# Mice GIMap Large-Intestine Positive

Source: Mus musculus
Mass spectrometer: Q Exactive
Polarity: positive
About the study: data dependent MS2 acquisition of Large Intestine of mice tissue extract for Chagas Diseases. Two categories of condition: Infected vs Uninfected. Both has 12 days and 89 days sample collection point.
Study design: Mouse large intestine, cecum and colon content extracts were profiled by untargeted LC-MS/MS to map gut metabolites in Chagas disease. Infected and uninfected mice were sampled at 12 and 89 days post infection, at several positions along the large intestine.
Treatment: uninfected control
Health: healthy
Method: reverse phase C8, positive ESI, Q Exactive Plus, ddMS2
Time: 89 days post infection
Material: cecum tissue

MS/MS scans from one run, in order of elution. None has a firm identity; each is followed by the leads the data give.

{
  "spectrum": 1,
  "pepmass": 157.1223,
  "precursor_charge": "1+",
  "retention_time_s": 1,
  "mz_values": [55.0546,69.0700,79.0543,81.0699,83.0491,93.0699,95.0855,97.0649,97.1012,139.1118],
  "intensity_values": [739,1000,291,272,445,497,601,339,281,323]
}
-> Precursor loses H2O to 139.1118, C2H4O2 to 97.1012. Fragments with one fitting formula: 139.1118 C9H15O+, 97.1012 C7H13+, 97.0649 C6H9O+, 95.0855 C7H11+, 83.0491 C5H7O+, 81.0699 C6H9+, 69.0700 C5H9+, 55.0546 C4H7+. Formula: undetermined. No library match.

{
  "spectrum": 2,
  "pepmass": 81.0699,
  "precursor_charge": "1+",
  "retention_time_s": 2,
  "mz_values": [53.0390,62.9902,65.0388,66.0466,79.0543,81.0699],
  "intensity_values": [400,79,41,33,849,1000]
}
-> Ion formula C6H9+; adduct and structure open.

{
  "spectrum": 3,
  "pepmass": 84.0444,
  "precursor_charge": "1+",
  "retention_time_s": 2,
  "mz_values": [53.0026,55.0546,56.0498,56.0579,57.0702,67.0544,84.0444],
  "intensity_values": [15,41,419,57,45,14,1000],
  "label": ["","","C3H6N+","","","","C4H6NO+ precursor"]
}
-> Likely formula C4H5NO ([M+H]+, ion C4H6NO+). (p = 0.86)

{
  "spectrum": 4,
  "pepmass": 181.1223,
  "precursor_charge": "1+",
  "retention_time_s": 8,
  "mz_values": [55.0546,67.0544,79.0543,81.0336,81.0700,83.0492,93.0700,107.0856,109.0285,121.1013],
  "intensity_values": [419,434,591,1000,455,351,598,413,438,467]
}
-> Precursor loses C2H4O2 to 121.1013. Fragments with one fitting formula: 121.1013 C9H13+, 109.0285 C6H5O2+, 107.0856 C8H11+, 93.0700 C7H9+, 83.0492 C5H7O+, 81.0700 C6H9+, 81.0336 C5H5O+, 79.0543 C6H7+, 67.0544 C5H7+, 55.0546 C4H7+. Formula: undetermined. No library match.

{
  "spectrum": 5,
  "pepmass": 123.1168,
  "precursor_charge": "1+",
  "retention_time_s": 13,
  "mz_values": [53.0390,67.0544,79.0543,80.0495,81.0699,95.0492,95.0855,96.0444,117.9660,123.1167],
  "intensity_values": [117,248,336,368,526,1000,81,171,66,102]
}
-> Ion formula C9H15+; adduct and structure open.

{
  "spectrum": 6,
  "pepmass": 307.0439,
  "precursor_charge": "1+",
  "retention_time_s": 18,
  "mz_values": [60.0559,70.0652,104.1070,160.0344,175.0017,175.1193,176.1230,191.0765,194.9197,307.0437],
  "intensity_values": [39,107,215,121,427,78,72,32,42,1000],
  "label": ["","C4H8N+","","C4H6N3O4+","C5H4KN4O+","","","","","C10H12KN4O5+ precursor"]
}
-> Tentatively Inosine, O=c1nc[nH]c2c1ncn2C1OC(CO)C(O)C1O (C10H12N4O5, [M+K]+). Another ion of the same compound would help confirm this. (p = 0.52)

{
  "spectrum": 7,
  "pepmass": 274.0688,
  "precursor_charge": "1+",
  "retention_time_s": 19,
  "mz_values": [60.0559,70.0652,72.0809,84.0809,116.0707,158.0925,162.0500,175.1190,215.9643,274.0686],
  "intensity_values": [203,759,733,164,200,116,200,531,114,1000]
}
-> Fragments with one fitting formula: 158.0925 C6H12N3O2+, 116.0707 C5H10NO2+, 84.0809 C5H10N+, 72.0809 C4H10N+, 70.0652 C4H8N+. Formula: undetermined. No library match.

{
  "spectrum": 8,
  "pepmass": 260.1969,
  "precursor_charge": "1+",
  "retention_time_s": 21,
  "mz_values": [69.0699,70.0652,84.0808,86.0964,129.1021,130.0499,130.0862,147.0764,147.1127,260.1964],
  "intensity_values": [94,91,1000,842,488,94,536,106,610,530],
  "label": ["C5H9+","C4H8N+","C5H10N+","C5H12N+","C6H13N2O+","C5H8NO3+","C6H12NO2+","C5H11N2O3+","C6H15N2O2+","C12H26N3O3+ precursor"]
}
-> Likely formula C12H25N3O3 ([M+H]+, ion C12H26N3O3+). Likely class: Carboxylic acids and derivatives. (p = 0.98).
Candidates for C12H25N3O3 [M+H]+, with the chance of each: 0.20 isoleucyl-lysine, CCC(C)C(N)C(=O)NC(CCCCN)C(=O)O; 0.12 leucyllysine, CC(C)CC(N)C(=O)NC(CCCCN)C(=O)O; 0.68 none of these

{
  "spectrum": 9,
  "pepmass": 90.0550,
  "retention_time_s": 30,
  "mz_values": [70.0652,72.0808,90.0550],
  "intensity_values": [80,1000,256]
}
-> Ion formula C3H8NO2+; adduct and structure open. Some main peaks are unassigned, so the spectrum may be mixed.

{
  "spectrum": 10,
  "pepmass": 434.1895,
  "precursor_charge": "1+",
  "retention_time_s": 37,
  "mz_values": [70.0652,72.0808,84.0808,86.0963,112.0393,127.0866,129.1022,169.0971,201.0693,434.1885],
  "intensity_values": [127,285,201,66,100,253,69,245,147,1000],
  "label": ["C4H8N+","C4H10N+","C5H10N+","C5H12N+","C5H6NO2+","C6H11N2O+","C6H13N2O+","C8H13N2O2+","","C17H32N5O4S2+ precursor"]
}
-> Likely formula C17H31N5O4S2 ([M+H]+, ion C17H32N5O4S2+). This scan alone may not settle the call. (p = 0.81)

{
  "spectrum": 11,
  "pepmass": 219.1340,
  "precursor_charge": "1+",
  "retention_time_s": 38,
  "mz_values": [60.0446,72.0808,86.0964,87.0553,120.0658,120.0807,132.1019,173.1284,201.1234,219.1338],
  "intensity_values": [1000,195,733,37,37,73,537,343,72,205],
  "label": ["C2H6NO+","C4H10N+","C5H12N+","","","C8H10N+","C6H14NO2+","C8H17N2O2+","C9H17N2O3+","C9H19N2O4+ precursor"]
}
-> Likely formula C9H18N2O4 ([M+H]+, ion C9H19N2O4+). Likely class: Carboxylic acids and derivatives. (p = 1.00).
Candidates for C9H18N2O4 [M+H]+, with the chance of each: 0.30 Serylleucine, CC(C)CC(NC(=O)C(N)CO)C(=O)O; 0.13 Ser-Ile, CCC(C)C(NC(=O)C(N)CO)C(=O)O; 0.57 none of these

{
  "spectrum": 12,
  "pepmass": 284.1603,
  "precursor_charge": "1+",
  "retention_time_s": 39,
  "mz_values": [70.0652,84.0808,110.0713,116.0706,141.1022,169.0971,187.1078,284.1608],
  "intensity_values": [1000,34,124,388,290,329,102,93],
  "label": ["C4H8N+","","C5H8N3+","C5H10NO2+","C7H13N2O+","C8H13N2O2+","C8H15N2O3+","C13H22N3O4+ precursor"]
}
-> [M+H]+ of C13H21N3O4; a weak lead is Pro-Ala-Pro, CC(NC(=O)C1CCCN1)C(=O)N1CCCC1C(=O)O or something close to it. Likely class: Polypeptides. (p = 0.66).
Candidates for C13H21N3O4 [M+H]+, with the chance of each: 0.66 Pro-Ala-Pro, CC(NC(=O)C1CCCN1)C(=O)N1CCCC1C(=O)O; 0.34 none of these

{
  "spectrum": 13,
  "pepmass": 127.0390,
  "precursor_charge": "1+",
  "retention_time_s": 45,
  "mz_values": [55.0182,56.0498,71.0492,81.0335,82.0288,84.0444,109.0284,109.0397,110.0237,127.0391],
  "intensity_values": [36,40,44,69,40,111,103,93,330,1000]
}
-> Ion formula C6H7O3+; adduct and structure open.

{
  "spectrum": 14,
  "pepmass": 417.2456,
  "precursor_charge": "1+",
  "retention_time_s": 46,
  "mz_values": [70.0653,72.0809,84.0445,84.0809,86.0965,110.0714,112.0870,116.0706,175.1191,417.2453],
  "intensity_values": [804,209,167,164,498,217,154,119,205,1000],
  "label": ["C4H8N+","C4H10N+","C4H6NO+","C5H10N+","C5H12N+","C5H8N3+","C5H10N3+","C5H10NO2+","C6H15N4O2+","C17H33N6O6+ precursor"]
}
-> Likely formula C17H32N6O6 ([M+H]+, ion C17H33N6O6+). Likely class: Polypeptides. (p = 0.99).
Candidates for C17H32N6O6 [M+H]+, with the chance of each: 0.30 glutamylisoleucylarginine, CCC(C)C(NC(=O)C(N)CCC(=O)O)C(=O)NC(CCCN=C(N)N)C(=O)O; 0.03 glutamylleucylarginine, CC(C)CC(NC(=O)C(N)CCC(=O)O)C(=O)NC(CCCN=C(N)N)C(=O)O; 0.67 none of these

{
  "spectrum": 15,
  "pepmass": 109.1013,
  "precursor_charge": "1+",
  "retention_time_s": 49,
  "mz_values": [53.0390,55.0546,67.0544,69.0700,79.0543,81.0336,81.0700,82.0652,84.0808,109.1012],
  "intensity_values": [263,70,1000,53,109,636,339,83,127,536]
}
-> Precursor loses C2H4 to 81.0700, C3H6 to 67.0544, C4H8 to 53.0390. Fragments with one fitting formula: 81.0700 C6H9+, 79.0543 C6H7+, 69.0700 C5H9+, 67.0544 C5H7+, 55.0546 C4H7+, 53.0390 C4H5+. Formula: undetermined. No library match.

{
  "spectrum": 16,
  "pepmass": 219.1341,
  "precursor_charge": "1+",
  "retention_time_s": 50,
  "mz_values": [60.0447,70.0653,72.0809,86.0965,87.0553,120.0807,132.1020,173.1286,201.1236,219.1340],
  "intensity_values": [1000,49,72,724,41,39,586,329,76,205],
  "label": ["C2H6NO+","C4H8N+","C4H10N+","C5H12N+","C3H7N2O+","","C6H14NO2+","C8H17N2O2+","C9H17N2O3+","C9H19N2O4+ precursor"]
}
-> Likely formula C9H18N2O4 ([M+H]+, ion C9H19N2O4+). Likely class: Carboxylic acids and derivatives. (p = 1.00).
Candidates for C9H18N2O4 [M+H]+, with the chance of each: 0.30 Serylleucine, CC(C)CC(NC(=O)C(N)CO)C(=O)O; 0.13 Ser-Ile, CCC(C)C(NC(=O)C(N)CO)C(=O)O; 0.57 none of these

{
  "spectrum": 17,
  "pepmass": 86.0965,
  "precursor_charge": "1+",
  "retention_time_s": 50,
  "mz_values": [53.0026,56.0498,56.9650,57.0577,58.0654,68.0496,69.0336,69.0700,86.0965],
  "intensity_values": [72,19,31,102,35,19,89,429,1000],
  "label": ["","C3H6N+","","","C3H8N+","","","C5H9+","C5H12N+ precursor"]
}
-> Likely formula C5H11N ([M+H]+, ion C5H12N+). (p = 0.80).
Candidates for C5H11N [M+H]+, with the chance of each: 0.06 pentan-2-imine, CCCC(C)=N; 0.06 Piperidine, C1CCNCC1; 0.88 none of these

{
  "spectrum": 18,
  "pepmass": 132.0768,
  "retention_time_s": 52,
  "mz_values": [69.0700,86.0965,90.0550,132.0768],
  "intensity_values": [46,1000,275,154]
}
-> Ion formula C4H10N3O2+; adduct and structure open. Some main peaks are unassigned, so the spectrum may be mixed.

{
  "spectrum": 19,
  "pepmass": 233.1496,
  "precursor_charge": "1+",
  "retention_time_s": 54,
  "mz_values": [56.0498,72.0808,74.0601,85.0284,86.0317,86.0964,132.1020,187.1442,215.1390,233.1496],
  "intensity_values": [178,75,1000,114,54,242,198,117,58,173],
  "label": ["C3H6N+","C4H10N+","C3H8NO+","C4H5O2+","","C5H12N+","C6H14NO2+","C9H19N2O2+","C10H19N2O3+","C10H21N2O4+ precursor"]
}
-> Likely formula C10H20N2O4 ([M+H]+, ion C10H21N2O4+). Likely class: Carboxylic acids and derivatives. (p = 0.99).
Candidates for C10H20N2O4 [M+H]+, with the chance of each: 0.30 Threonylleucine, CC(C)CC(NC(=O)C(N)C(C)O)C(=O)O; 0.10 Thr-Ile, CCC(C)C(NC(=O)C(N)C(C)O)C(=O)O; 0.60 none of these

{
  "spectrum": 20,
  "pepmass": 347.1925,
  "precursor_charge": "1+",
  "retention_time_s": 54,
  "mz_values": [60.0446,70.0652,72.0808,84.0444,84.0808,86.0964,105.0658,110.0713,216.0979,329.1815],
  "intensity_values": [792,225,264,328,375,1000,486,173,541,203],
  "label": ["C2H6NO+","C4H8N+","C4H10N+","C4H6NO+","C5H10N+","C5H12N+","C3H9N2O2+","C5H8N3+","C8H14N3O4+","C14H25N4O5+"]
}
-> [M+H]+ of C14H26N4O6; a weak lead is Ser-Gln-Ile, CCC(C)C(NC(=O)C(CCC(N)=O)NC(=O)C(N)CO)C(=O)O or something close to it. Likely class: Carboxylic acids and derivatives. (p = 0.52).
Candidates for C14H26N4O6 [M+H]+, with the chance of each: 0.14 Ser-Gln-Ile, CCC(C)C(NC(=O)C(CCC(N)=O)NC(=O)C(N)CO)C(=O)O; 0.10 Ser-Gln-Leu, CC(C)CC(NC(=O)C(CCC(N)=O)NC(=O)C(N)CO)C(=O)O; 0.76 none of these

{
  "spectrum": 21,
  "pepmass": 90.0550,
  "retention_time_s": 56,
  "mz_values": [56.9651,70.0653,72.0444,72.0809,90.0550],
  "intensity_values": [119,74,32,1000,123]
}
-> Ion formula C3H8NO2+; adduct and structure open. Possibly formed in the source. Some main peaks are unassigned, so the spectrum may be mixed.

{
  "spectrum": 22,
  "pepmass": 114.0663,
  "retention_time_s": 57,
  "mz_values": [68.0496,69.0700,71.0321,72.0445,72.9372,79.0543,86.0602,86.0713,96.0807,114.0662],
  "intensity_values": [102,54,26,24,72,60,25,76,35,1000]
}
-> Ion formula C4H8N3O+; adduct and structure open.

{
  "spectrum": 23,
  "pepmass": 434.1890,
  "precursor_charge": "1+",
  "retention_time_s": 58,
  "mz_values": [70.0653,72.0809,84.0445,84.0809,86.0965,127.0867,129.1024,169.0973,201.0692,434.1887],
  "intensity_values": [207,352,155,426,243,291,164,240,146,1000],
  "label": ["C4H8N+","C4H10N+","C4H6NO+","C5H10N+","C5H12N+","C6H11N2O+","C6H13N2O+","C8H13N2O2+","","C17H32N5O4S2+ precursor"]
}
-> Likely formula C17H31N5O4S2 ([M+H]+, ion C17H32N5O4S2+). This scan alone may not settle the call. (p = 0.81)

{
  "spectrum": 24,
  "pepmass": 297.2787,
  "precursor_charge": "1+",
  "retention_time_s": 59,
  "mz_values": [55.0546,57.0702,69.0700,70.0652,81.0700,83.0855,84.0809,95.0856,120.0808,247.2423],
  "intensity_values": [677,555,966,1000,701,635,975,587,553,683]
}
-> Fragments with one fitting formula: 95.0856 C7H11+, 84.0809 C5H10N+, 83.0855 C6H11+, 81.0700 C6H9+, 70.0652 C4H8N+, 69.0700 C5H9+, 57.0702 C4H9+, 55.0546 C4H7+. Formula: undetermined. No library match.

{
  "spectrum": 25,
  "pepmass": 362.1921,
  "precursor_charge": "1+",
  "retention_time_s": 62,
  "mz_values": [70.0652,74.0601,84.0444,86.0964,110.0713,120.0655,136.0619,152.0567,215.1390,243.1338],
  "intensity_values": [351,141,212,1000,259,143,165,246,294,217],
  "label": ["C4H8N+","C3H8NO+","C4H6NO+","C5H12N+","C5H8N3+","C4H10NO3+","","","C10H19N2O3+","C11H19N2O4+"]
}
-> [M+H]+ of C15H27N3O7; a weak lead is Ile-Glu-Thr, CCC(C)C(N)C(=O)NC(CCC(=O)O)C(=O)NC(C(=O)O)C(C)O or something close to it. Likely class: Polypeptides. (p = 0.52).
Candidates for C15H27N3O7 [M+H]+, with the chance of each: 0.42 Ile-Glu-Thr, CCC(C)C(N)C(=O)NC(CCC(=O)O)C(=O)NC(C(=O)O)C(C)O; 0.07 Leu-Glu-Thr, CC(C)CC(N)C(=O)NC(CCC(=O)O)C(=O)NC(C(=O)O)C(C)O; 0.51 none of these

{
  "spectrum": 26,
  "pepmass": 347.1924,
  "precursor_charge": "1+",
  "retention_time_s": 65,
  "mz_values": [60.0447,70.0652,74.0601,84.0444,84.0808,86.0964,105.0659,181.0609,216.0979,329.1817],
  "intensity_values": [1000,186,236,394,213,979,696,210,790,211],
  "label": ["C2H6NO+","C4H8N+","C3H8NO+","C4H6NO+","C5H10N+","C5H12N+","C3H9N2O2+","C8H9N2O3+","C8H14N3O4+","C14H25N4O5+"]
}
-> [M+H]+ of C14H26N4O6; a weak lead is Ser-Gln-Ile, CCC(C)C(NC(=O)C(CCC(N)=O)NC(=O)C(N)CO)C(=O)O or something close to it. Likely class: Carboxylic acids and derivatives. (p = 0.52).
Candidates for C14H26N4O6 [M+H]+, with the chance of each: 0.14 Ser-Gln-Ile, CCC(C)C(NC(=O)C(CCC(N)=O)NC(=O)C(N)CO)C(=O)O; 0.10 Ser-Gln-Leu, CC(C)CC(NC(=O)C(CCC(N)=O)NC(=O)C(N)CO)C(=O)O; 0.76 none of these

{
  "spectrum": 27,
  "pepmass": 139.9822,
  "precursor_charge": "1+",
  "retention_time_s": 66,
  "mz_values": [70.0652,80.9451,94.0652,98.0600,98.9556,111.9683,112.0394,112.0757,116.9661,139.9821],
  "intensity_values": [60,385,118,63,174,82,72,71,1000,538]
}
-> Likely inorganic or metal-containing ion. (p = 0.80)

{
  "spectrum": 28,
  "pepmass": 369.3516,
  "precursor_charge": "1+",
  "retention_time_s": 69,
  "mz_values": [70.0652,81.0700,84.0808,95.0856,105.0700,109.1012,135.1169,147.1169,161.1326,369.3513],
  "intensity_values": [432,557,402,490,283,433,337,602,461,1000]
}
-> Fragments with one fitting formula: 161.1326 C12H17+, 147.1169 C11H15+, 135.1169 C10H15+, 109.1012 C8H13+, 105.0700 C8H9+, 95.0856 C7H11+, 84.0808 C5H10N+, 81.0700 C6H9+, 70.0652 C4H8N+. Formula: undetermined. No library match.

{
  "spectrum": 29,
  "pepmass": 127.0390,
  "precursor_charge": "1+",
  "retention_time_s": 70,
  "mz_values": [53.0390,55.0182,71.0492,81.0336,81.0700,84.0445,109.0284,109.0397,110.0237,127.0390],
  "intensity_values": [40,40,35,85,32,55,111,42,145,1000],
  "label": ["C4H5+","C3H3O+","C4H7O+","C5H5O+","","","C6H5O2+","","","C6H7O3+ precursor"]
}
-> Ion formula C6H7O3+; adduct and structure open. (p = 0.96)

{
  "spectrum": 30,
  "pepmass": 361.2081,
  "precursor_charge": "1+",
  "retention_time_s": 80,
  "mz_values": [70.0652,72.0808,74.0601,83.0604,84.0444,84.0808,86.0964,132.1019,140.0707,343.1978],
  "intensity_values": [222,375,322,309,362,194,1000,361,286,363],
  "label": ["C4H8N+","C4H10N+","C3H8NO+","C4H7N2+","C4H6NO+","C5H10N+","C5H12N+","C6H14NO2+","C7H10NO2+","C15H27N4O5+"]
}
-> [M+H]+ of C15H28N4O6; a weak lead is Gln-Thr-Leu, CC(C)CC(NC(=O)C(NC(=O)C(N)CCC(N)=O)C(C)O)C(=O)O or something close to it. (p = 0.52).
Candidates for C15H28N4O6 [M+H]+, with the chance of each: 0.30 Gln-Thr-Leu, CC(C)CC(NC(=O)C(NC(=O)C(N)CCC(N)=O)C(C)O)C(=O)O; 0.11 Gln-Thr-Ile, CCC(C)C(NC(=O)C(NC(=O)C(N)CCC(N)=O)C(C)O)C(=O)O; 0.59 none of these

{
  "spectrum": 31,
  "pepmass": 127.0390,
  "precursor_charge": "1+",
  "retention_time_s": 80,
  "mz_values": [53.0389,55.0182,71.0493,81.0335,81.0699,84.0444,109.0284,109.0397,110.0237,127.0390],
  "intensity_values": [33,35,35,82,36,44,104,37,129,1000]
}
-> Ion formula C6H7O3+; adduct and structure open.

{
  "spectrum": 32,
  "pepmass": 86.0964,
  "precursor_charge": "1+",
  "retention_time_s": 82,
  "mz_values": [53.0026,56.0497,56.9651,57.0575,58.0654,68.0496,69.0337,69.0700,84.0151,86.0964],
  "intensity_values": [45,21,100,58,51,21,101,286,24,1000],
  "label": ["","C3H6N+","","","C3H8N+","","","C5H9+","","C5H12N+ precursor"]
}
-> Likely formula C5H11N ([M+H]+, ion C5H12N+). (p = 0.80)

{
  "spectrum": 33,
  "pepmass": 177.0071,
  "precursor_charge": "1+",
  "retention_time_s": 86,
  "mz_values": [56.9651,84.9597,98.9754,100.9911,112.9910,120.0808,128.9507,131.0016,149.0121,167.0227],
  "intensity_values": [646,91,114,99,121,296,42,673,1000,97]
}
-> Probably not a sample metabolite as such: calcium adduct ion, CaC4H9O5+. (p = 0.95)

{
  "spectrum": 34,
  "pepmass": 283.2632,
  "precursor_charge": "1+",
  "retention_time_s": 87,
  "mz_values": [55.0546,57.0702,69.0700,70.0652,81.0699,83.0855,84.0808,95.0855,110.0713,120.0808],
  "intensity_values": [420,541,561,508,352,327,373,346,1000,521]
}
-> Fragments with one fitting formula: 95.0855 C7H11+, 83.0855 C6H11+, 81.0699 C6H9+, 70.0652 C4H8N+, 69.0700 C5H9+, 57.0702 C4H9+, 55.0546 C4H7+. Formula: undetermined. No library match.
